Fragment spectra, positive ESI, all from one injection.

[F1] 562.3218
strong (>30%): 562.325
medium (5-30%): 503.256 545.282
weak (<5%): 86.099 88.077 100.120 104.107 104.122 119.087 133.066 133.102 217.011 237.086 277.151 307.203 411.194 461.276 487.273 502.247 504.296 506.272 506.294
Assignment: Low-mass fragments fit 133.102 C10H13+, 104.107 C5H14NO+. It comes off at 156 s.

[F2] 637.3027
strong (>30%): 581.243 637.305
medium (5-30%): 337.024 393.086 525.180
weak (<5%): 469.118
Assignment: Ion formula probably C33H51O8P2+. This ion alone may not settle the call. Estimated probability 0.76. It comes off at 160 s.
Assigned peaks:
- 637.305: C33H51O8P2+ precursor
- 581.243: C29H43O8P2+ (C4H8 lost)
- 525.180: C25H35O8P2+ (C8H16 lost)
- 469.118: C21H27O8P2+ (C12H24 lost)
- 393.086: C15H23O8P2+
- 337.024: C11H15O8P2+

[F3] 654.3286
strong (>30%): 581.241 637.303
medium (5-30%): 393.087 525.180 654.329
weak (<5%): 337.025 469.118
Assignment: Tentatively CC(C)(C)c1ccc(OP2(=O)OCC3(CO2)COP(=O)(Oc2ccc(C(C)(C)C)cc2C(C)(C)C)OC3)c(C(C)(C)C)c1 (C33H50O8P2, [M+NH4]+). Estimated probability 0.63. It comes off at 160 s.
Assigned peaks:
- 654.329: C33H54NO8P2+ precursor
- 637.303: C33H51O8P2+ (NH3 lost)
- 581.241: C29H43O8P2+ (C4H11N lost)
- 525.180: C25H35O8P2+ (C8H19N lost)
- 393.087: C15H23O8P2+
Candidates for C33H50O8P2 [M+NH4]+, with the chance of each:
- CC(C)(C)c1ccc(OP2(=O)OCC3(CO2)COP(=O)(Oc2ccc(C(C)(C)C)cc2C(C)(C)C)OC3)c(C(C)(C)C)c1, p=63%
- not listed, p=37%

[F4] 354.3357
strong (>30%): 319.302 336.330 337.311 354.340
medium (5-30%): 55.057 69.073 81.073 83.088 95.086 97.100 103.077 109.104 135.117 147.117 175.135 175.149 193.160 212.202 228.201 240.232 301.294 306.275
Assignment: Ion formula C22H44NO2+; adduct and structure open. Estimated probability 1.00. It comes off at 162 s.
Assigned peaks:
- 354.340: C22H44NO2+ precursor
- 337.311: C22H41O2+ (NH3 lost)
- 319.302: C22H39O+ (H2O + NH3 lost)
- 240.232: C15H30NO+ (C7H14O lost)
- 212.202: C13H26NO+ (C9H18O lost)
- 193.160: C13H21O+ (C9H23NO lost)
- 175.149: C13H19+ (C9H25NO2 lost)
- 147.117: C11H15+
- 135.117: C10H15+
- 97.100: C7H13+
- 95.086: C7H11+

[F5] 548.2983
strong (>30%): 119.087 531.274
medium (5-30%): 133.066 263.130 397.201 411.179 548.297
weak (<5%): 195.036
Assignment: Likely formula C33H38O6 ([M+NH4]+, ion C33H42NO6+). Estimated probability 0.90. It comes off at 162 s.
Assigned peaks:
- 548.297: C33H42NO6+ precursor
- 531.274: C33H39O6+ (NH3 lost)
- 411.179: C24H27O6+ (C9H15N lost)
- 397.201: C24H29O5+ (C9H13NO lost)
- 133.066: C9H9O+
- 119.087: C9H11+

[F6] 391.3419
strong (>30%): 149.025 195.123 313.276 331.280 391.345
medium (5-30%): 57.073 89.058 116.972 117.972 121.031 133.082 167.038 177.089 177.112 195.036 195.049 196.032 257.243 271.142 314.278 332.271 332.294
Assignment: Ion formula C22H47O5+; adduct and structure open. This scan alone may not settle the call. Much of the strong signal is not assigned to this ion. It comes off at 165 s.

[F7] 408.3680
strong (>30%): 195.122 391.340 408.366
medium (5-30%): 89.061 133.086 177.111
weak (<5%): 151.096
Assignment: [M+NH4]+ of C22H46O5; a weak lead is 2-[2-[2-(2-tetradecoxyethoxy)ethoxy]ethoxy]ethanol, CCCCCCCCCCCCCCOCCOCCOCCOCCO or something close to it. Class: Organooxygen compounds. Estimated probability 0.51. It comes off at 165 s.
Assigned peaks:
- 408.366: C22H50NO5+ precursor
- 391.340: C22H47O5+ (NH3 lost)
- 195.122: C8H19O5+
- 151.096: C6H15O4+
Candidates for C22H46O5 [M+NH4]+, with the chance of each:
- 2-[2-[2-(2-tetradecoxyethoxy)ethoxy]ethoxy]ethanol, CCCCCCCCCCCCCCOCCOCCOCCOCCO, p=51%
- not listed, p=49%

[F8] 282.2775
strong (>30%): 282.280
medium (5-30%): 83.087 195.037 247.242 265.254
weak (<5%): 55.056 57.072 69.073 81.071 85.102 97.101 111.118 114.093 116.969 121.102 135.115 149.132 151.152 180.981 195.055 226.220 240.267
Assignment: Likely formula C18H35NO ([M+H]+, ion C18H36NO+). It comes off at 167 s.

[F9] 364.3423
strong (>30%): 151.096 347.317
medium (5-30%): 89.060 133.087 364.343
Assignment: [M+NH4]+ of C20H42O4; probably 2-[2-(2-tetradecoxyethoxy)ethoxy]ethanol, CCCCCCCCCCCCCCOCCOCCOCCO or a near isomer. Class: Organooxygen compounds. Estimated probability 0.72. It comes off at 167 s.
Assigned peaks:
- 364.343: C20H46NO4+ precursor
- 347.317: C20H43O4+ (NH3 lost)
- 151.096: C6H15O4+
Candidates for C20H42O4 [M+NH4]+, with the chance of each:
- 2-[2-(2-tetradecoxyethoxy)ethoxy]ethanol, CCCCCCCCCCCCCCOCCOCCOCCO, p=72%
- not listed, p=28%

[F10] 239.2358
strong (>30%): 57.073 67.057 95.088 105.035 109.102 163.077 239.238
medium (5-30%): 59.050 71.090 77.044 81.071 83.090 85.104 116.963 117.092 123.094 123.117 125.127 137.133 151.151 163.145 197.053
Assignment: Ion formula C16H31O+; adduct and structure open. This scan alone may not settle the call. Much of the strong signal is not assigned to this ion. It comes off at 169 s.

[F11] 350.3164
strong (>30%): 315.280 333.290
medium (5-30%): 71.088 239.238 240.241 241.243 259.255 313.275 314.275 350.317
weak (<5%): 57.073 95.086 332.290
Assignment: Candidate ion formulas, none certain: C21H40N3O+ (49% of fragment height). The first would be C21H39N3O as [M+H]+. Under C21H40N3O+: assigned ions: 333.290 C21H37N2O+, 315.280 C21H35N2+, 239.238 C16H31O+. Neutral losses: NH3 to 333.290, H2O + NH3 to 315.280. It comes off at 170 s.

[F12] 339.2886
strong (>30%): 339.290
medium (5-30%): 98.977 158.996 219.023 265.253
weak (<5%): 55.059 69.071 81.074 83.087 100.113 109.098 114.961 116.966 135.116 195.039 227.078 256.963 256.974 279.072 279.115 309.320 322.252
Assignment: Ion formula probably C21H39O3+. This scan alone may not settle the call. It comes off at 177 s.

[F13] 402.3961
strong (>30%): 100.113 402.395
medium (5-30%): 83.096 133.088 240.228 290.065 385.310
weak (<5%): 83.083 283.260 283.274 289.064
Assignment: Ion formula probably C24H52NO3+. This scan alone may not settle the call. Estimated probability 0.73. It comes off at 177 s.
Assigned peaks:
- 402.395: C24H52NO3+ precursor
- 100.113: C6H14N+

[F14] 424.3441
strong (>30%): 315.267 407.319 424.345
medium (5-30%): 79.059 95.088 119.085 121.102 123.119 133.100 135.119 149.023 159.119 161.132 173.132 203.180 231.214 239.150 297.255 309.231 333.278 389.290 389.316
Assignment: Likely formula C25H42O4 ([M+NH4]+, ion C25H46NO4+). Estimated probability 0.93. It comes off at 178 s.
Assigned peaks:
- 424.345: C25H46NO4+ precursor
- 407.319: C25H43O4+ (NH3 lost)
- 333.278: C22H37O2+ (C3H9NO2 lost)
- 315.267: C22H35O+ (C3H11NO3 lost)
- 203.180: C15H23+
- 173.132: C13H17+
- 161.132: C12H17+
- 149.023: C8H5O3+
- 133.100: C10H13+
- 121.102: C9H13+
- 119.085: C9H11+

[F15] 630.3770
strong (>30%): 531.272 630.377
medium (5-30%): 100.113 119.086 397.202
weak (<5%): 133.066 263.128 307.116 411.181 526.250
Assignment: Candidate ion formulas, none certain: C39H52NO6+ (91% of fragment height); C32H57NO9P+ (93% of fragment height). Low-mass fragments fit 119.086 C9H11+, 100.113 C6H14N+. It comes off at 179 s.

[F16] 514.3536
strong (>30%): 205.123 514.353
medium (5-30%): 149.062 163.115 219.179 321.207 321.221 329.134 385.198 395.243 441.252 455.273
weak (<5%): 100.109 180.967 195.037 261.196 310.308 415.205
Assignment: Ion formula C31H48NO5+; adduct and structure open. This scan alone may not settle the call. It comes off at 180 s.

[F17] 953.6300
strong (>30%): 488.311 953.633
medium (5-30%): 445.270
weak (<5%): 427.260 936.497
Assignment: Ion formula probably C46H96N2NaO12P2+. This ion alone may not settle the call. Estimated probability 0.55. It comes off at 181 s.

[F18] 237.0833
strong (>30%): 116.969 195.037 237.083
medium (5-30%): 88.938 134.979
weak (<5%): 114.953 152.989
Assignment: Likely calcium adduct ion: CaC8H21O3S+. Estimated probability 0.93. It comes off at 185 s.

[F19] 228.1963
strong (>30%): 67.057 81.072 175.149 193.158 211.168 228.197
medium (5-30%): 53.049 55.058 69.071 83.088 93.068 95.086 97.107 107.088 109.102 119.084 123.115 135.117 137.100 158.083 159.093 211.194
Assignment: Candidate ion formulas, none certain: C13H26NO2+ (47% of fragment height). The first would be C13H25NO2 as [M+H]+. Under C13H26NO2+: peaks explained: 211.168 C13H23O2+, 193.158 C13H21O+, 175.149 C13H19+, 135.117 C10H15+, 109.102 C8H13+, 95.086 C7H11+, 69.071 C5H9+. It comes off at 187 s.

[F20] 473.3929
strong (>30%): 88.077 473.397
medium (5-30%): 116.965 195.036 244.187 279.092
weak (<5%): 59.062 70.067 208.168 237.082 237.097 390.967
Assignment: Low-mass fragments fit 88.077 C4H10NO+, 59.062 C2H7N2+. It comes off at 188 s.

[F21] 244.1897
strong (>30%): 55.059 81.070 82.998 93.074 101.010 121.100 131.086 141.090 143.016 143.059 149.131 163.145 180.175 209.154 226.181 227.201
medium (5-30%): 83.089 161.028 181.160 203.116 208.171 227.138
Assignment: Ion formula C13H26NO3+; adduct and structure open. It comes off at 190 s.

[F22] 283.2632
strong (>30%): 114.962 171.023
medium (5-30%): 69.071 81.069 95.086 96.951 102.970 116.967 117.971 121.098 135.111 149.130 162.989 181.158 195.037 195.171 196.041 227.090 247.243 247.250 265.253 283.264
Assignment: Ion formula C18H35O2+; adduct and structure open. Much of the strong signal is not assigned to this ion. It comes off at 190 s.

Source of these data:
Species: Mus musculus
Study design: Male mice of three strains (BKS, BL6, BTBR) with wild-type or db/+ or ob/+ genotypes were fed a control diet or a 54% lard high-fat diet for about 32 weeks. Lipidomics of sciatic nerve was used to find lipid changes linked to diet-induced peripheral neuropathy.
Run details: material: sciatic nerve; strain: BL6 (C57BL/6J); treatment: control diet; genotype: wild type; method: QTOF positive mode; time: 36 weeks of age
Dataset: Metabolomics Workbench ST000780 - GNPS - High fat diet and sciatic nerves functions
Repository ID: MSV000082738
